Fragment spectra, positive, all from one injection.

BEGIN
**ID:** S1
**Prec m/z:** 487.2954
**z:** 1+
319.109 [19] = C17H20O4P+
375.171 [100] = C21H28O4P+
431.234 [15] = C25H36O4P+ (loss of C4H8)
END
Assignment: [M+H]+ of C29H43O4P; best candidate, uncertain: CC(C)(C)c1cc2c(c(C(C)(C)C)c1)OP(=O)(O)Oc1c(cc(C(C)(C)C)cc1C(C)(C)C)C2. Likely class: Organic phosphoric acids and derivatives. Retention 349 s.
Structure candidates for C29H43O4P [M+H]+, most likely first: CC(C)(C)c1cc2c(c(C(C)(C)C)c1)OP(=O)(O)Oc1c(cc(C(C)(C)C)cc1C(C)(C)C)C2 54% | CC(C)(C)c1ccc2c(C(C)(C)C)c1Cc1c(C(C)(C)C)ccc(c1C(C)(C)C)OP(=O)(O)O2 4% | COP1(=O)Oc2c(cc(C(C)(C)C)cc2C(C)(C)C)-c2cc(C(C)(C)C)cc(C(C)(C)C)c2O1 4% | CC(C)(C)c1cc2c(c(C(C)(C)C)c1)Cc1c(cc(C(C)(C)C)cc1C(C)(C)C)OP(=O)(O)O2 4% | something else 34%

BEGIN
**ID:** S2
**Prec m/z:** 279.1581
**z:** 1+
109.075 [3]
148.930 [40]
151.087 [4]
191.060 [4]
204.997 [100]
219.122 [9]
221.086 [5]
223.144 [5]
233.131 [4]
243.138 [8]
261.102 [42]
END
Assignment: Ion formula C16H23O4+; adduct and structure open. A better scan would help confirm this. Some main peaks are unassigned, so the spectrum may be mixed. Retention 353 s.

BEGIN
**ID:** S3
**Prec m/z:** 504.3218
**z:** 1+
319.109 [5] = C17H20O4P+
375.171 [100] = C21H28O4P+
431.234 [74] = C25H36O4P+ (loss of C4H11N)
487.296 [22] = C29H44O4P+ (loss of NH3)
END
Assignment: Best ion formula, uncertain: C29H47NO4P+. Retention 357 s.
Structure candidates for C29H43O4P [M+NH4]+, most likely first: CC(C)(C)c1cc2c(c(C(C)(C)C)c1)OP(=O)(O)Oc1c(cc(C(C)(C)C)cc1C(C)(C)C)C2 47% | something else 53%

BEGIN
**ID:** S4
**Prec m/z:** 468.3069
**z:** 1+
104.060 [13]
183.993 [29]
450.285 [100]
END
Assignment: Best ion formula, uncertain: C22H47NO7P+. Some main peaks are unassigned, so the spectrum may be mixed. Retention 365 s.

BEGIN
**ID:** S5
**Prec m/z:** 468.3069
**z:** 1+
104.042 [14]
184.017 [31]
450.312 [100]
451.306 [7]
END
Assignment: Best ion formula, uncertain: C22H47NO7P+. Some main peaks are unassigned, so the spectrum may be mixed. Retention 376 s.

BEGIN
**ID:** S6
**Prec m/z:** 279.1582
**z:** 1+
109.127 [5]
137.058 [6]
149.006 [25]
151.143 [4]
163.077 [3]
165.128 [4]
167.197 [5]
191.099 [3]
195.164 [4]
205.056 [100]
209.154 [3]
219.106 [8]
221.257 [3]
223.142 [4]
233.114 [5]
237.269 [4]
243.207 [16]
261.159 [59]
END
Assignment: Ion formula C16H23O4+; adduct and structure open. A better scan would help confirm this. Some main peaks are unassigned, so the spectrum may be mixed. Retention 378 s.

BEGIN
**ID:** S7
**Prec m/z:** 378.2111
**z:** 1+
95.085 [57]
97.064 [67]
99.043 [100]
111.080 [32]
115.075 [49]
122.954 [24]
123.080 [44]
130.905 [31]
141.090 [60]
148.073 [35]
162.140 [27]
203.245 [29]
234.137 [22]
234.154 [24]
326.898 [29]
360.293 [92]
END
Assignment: Small ions: 123.080 C8H11O+, 115.075 C6H11O2+, 111.080 C7H11O+, 99.043 C5H7O2+, 97.064 C6H9O+, 95.085 C7H11+. No confident formula. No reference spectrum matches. Retention 379 s.

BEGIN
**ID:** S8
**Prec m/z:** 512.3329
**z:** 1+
104.107 [70] = C5H14NO+
184.073 [100] = C5H15NO4P+
258.110 [4] = C8H21NO6P+
494.323 [13] = C24H49NO7P+ (loss of H2O)
512.333 [50] = precursor
END
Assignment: Tentatively the lipid LPC 16:0;O (C24H50NO8P, [M+H]+). Retention 394 s.

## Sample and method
Mass spectrometer: LTQ Velos ETD
Study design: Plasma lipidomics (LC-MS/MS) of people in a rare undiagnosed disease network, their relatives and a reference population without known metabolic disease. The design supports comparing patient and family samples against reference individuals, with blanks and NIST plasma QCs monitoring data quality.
Run type: pooled QC
Method: LC-MS/MS lipidomics positive mode
Dataset: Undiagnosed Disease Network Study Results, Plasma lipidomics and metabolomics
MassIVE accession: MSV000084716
